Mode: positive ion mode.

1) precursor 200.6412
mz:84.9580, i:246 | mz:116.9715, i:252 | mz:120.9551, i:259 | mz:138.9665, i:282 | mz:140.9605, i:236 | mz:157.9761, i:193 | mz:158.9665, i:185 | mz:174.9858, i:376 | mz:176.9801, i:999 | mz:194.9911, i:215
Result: No confident formula. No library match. Retention 126 s.

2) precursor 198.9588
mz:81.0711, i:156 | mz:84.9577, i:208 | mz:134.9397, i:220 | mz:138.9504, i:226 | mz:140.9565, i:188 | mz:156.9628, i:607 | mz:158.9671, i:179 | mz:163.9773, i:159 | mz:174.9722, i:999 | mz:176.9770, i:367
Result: Reads as inorganic or metal-containing ion. A better scan would help confirm this. Retention 291 s.

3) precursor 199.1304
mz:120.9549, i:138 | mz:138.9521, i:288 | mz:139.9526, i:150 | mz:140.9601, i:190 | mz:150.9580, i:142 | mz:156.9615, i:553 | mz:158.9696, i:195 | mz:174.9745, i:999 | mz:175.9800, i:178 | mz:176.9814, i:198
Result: No confident formula. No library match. Retention 219 s.

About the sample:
MS platform: maXis
Sample metadata: run type: blank; method: C18 reverse phase, positive ESI LC-MS/MS
Keywords: Metabolomics
MassIVE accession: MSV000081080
